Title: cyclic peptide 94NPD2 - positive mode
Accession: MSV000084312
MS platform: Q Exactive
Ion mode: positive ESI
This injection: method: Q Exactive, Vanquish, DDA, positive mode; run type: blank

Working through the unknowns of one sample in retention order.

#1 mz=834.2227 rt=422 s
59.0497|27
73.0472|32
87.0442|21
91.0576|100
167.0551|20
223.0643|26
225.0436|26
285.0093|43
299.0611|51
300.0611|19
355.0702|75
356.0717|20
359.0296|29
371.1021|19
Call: Likely siloxane background ion. Estimated probability 0.95.

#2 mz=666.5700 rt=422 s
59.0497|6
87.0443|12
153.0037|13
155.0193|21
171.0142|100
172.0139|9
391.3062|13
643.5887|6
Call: By mass alone: 87.0443 C4H7O2+, 59.0497 C3H7O+. No confident formula. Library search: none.

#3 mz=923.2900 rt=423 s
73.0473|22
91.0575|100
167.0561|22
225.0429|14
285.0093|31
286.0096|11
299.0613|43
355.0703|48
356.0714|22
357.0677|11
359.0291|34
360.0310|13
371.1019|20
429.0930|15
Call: Likely siloxane background ion. Estimated probability 0.95.

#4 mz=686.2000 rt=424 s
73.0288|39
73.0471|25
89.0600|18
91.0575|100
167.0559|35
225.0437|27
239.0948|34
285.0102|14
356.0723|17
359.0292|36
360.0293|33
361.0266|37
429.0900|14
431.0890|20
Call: Likely siloxane background ion. Estimated probability 0.95.

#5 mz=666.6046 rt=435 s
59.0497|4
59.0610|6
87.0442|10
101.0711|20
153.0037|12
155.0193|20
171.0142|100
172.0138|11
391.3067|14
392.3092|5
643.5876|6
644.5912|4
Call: By mass alone: 101.0711 C4H9N2O+, 87.0442 C4H7O2+, 59.0610 C2H7N2+. No confident formula. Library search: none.

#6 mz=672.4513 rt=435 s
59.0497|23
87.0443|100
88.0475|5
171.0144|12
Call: By mass alone: 87.0443 C4H7O2+, 59.0497 C3H7O+. No confident formula. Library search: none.

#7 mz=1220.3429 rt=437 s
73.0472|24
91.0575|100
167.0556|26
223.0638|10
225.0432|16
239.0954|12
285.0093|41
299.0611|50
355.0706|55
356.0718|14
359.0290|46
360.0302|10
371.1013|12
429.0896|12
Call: Likely siloxane background ion. Estimated probability 0.95.

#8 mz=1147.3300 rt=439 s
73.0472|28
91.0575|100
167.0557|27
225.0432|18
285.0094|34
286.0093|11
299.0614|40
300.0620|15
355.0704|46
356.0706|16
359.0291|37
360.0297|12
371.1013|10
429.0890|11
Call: Likely siloxane background ion. Estimated probability 0.95.

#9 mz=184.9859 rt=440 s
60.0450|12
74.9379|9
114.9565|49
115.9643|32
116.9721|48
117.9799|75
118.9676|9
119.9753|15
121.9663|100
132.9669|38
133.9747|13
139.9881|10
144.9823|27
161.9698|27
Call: Likely inorganic or metal-containing ion. Estimated probability 0.80.

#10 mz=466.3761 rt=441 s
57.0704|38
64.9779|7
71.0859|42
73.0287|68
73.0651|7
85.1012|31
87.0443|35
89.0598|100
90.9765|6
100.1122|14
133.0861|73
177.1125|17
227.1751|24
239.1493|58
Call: C24H52NO7+; most likely C24H48O7 as [M+NH4]+. No structure assigned. Class: Carboxylic acids and derivatives. Estimated probability 0.88.
Peak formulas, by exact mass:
57.0704 = C4H9+
71.0859 = C5H11+
73.0287 = C3H5O2+
73.0651 = C4H9O+
85.1012 = C6H13+
87.0443 = C4H7O2+
239.1493 = C10H23O6+
Candidates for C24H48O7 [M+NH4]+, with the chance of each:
CCCCCCCCCCCCCC(=O)OCCOCCOCCOCCOCCO: 0.07
CCCCCCCCCCCCCOCCOCCOCCOCCOCCOC=O (in silico): 0.07
CCCCCCCCCCCCOCCOCCOCCOCCOCCOC(C)=O: 0.04
something else: 0.82

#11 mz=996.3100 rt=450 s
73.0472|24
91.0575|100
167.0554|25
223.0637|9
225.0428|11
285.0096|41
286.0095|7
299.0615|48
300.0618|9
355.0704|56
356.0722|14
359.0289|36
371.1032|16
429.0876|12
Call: Likely siloxane background ion. Estimated probability 0.95.

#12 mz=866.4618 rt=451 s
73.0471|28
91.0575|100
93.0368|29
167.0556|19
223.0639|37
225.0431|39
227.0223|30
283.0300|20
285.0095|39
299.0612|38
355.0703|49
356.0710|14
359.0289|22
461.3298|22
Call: Likely siloxane background ion. Estimated probability 0.95.

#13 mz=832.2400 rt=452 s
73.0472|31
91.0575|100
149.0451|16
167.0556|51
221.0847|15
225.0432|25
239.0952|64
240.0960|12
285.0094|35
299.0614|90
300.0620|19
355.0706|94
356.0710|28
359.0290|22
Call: Likely siloxane background ion. Estimated probability 0.95.

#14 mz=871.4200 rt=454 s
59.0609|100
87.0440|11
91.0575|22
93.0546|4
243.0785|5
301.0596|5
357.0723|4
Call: By mass alone: 87.0440 C4H7O2+, 59.0609 C2H7N2+. No confident formula. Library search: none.

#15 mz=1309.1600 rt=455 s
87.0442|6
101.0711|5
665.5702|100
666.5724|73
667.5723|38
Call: By mass alone: 101.0711 C4H9N2O+, 87.0442 C4H7O2+. No confident formula. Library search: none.
